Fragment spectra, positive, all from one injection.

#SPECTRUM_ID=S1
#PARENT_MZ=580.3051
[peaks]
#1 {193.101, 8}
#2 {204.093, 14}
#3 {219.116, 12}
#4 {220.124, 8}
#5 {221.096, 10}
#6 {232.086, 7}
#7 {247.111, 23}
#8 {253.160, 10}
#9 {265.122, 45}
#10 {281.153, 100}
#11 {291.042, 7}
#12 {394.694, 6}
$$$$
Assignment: Ranked ion formulas (unconfirmed): C29H46N3O7S+ (89% of fragment height). Collision energy 27.5.

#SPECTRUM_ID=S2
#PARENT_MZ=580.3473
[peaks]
#1 {55.055, 37} [C4H7+]
#2 {79.055, 12} [C6H7+]
#3 {83.050, 75} [C5H7O+]
#4 {91.055, 37} [C7H7+]
#5 {93.070, 14} [C7H9+]
#6 {95.050, 19} [C6H7O+]
#7 {105.070, 43} [C8H9+]
#8 {117.070, 53} [C9H9+]
#9 {119.086, 16} [C9H11+]
#10 {128.062, 21} [C10H8+•]
#11 {129.070, 49} [C10H9+]
#12 {131.086, 55} [C10H11+]
#13 {133.101, 16} [C10H13+]
#14 {143.085, 47} [C11H11+]
#15 {145.101, 56} [C11H13+]
#16 {155.085, 23} [C12H11+]
#17 {157.101, 21} [C12H13+]
#18 {171.117, 17} [C13H15+]
#19 {173.096, 100} [C12H13O+]
#20 {185.132, 19} [C14H17+]
#21 {213.127, 28} [C15H17O+]
#22 {231.138, 38} [C15H19O2+]
$$$$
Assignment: Best ion formula, uncertain: C31H50NO9+. Collision energy 27.5.

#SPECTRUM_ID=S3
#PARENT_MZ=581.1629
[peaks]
#1 {67.055, 2} [C5H7+]
#2 {85.029, 2} [C4H5O2+]
#3 {163.039, 4} [C9H7O3+]
#4 {333.110, 2} [C19H18NaO4+]
#5 {495.157, 4}
#6 {537.174, 38} [C27H30NaO10+ loss of CO2]
#7 {537.257, 3}
#8 {538.173, 2}
#9 {538.714, 2}
#10 {581.163, 100} [C28H30NaO12+ (precursor)]
$$$$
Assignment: Likely formula C28H30O12 ([M+Na]+, ion C28H30NaO12+). Collision energy 27.5.

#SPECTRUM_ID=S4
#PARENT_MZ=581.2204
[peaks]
#1 {60.045, 2}
#2 {332.277, 2}
#3 {463.156, 5}
#4 {481.167, 22} [C21H30NaO11+ loss of C5H8O2]
#5 {581.220, 100} [C26H38NaO13+ (precursor)]
$$$$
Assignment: Likely formula C26H38O13 ([M+Na]+, ion C26H38NaO13+). Collision energy 27.5.

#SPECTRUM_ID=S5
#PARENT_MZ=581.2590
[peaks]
#1 {121.101, 12} [C9H13+]
#2 {179.070, 58} [C10H11O3+]
#3 {229.122, 4} [C15H17O2+]
#4 {291.159, 4} [C17H23O4+]
#5 {333.206, 100} [C20H29O4+]
$$$$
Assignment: Best ion formula, uncertain: C29H41O12+. Collision energy 27.5.

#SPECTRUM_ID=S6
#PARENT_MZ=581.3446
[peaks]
#1 {67.055, 1} [C5H7+]
#2 {81.071, 1} [C6H9+]
#3 {85.119, 1}
#4 {91.055, 1} [C7H7+]
#5 {93.070, 1} [C7H9+]
#6 {95.086, 1} [C7H11+]
#7 {105.070, 1} [C8H9+]
#8 {117.070, 1} [C9H9+]
#9 {131.086, 1} [C10H11+]
#10 {133.102, 1} [C10H13+]
#11 {145.102, 1} [C11H13+]
#12 {159.118, 1} [C12H15+]
#13 {190.977, 1}
#14 {225.787, 1}
#15 {314.310, 1}
#16 {423.514, 1}
#17 {519.253, 1}
#18 {521.322, 1}
#19 {521.585, 1}
#20 {581.344, 100} [C33H50NaO7+ (precursor)]
$$$$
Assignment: Best ion formula, uncertain: C33H50NaO7+. Collision energy 27.5.

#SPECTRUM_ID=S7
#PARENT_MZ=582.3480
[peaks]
#1 {69.071, 7} [C5H9+]
#2 {81.070, 8} [C6H9+]
#3 {85.029, 5} [C4H5O2+]
#4 {89.039, 7} [C7H5+]
#5 {95.086, 11} [C7H11+]
#6 {105.070, 5} [C8H9+]
#7 {109.101, 11} [C8H13+]
#8 {113.096, 7} [C7H13O+]
#9 {117.034, 18} [C8H5O+]
#10 {127.112, 5} [C8H15O+]
#11 {133.101, 85} [C10H13+]
#12 {145.028, 48} [C9H5O2+]
#13 {149.060, 6} [C9H9O2+]
#14 {173.132, 24} [C13H17+]
#15 {177.054, 100} [C10H9O3+]
#16 {191.143, 13} [C13H19O+]
#17 {263.238, 4} [C18H31O+]
#18 {281.247, 23} [C18H33O2+]
#19 {299.257, 10}
$$$$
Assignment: Best ion formula, uncertain: C27H52NO12+. Collision energy 27.5.

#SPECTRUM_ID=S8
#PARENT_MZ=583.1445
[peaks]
#1 {89.039, 12} [C7H5+]
#2 {117.034, 12} [C8H5O+]
#3 {135.044, 23} [C8H7O2+]
#4 {145.028, 14} [C9H5O2+]
#5 {163.039, 100} [C9H7O3+]
#6 {343.081, 8} [C18H15O7+]
#7 {371.076, 9} [C19H15O8+]
#8 {403.102, 6} [C20H19O9+ loss of C9H8O4]
$$$$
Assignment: Likely formula C29H26O13 ([M+H]+, ion C29H27O13+). Collision energy 27.5.
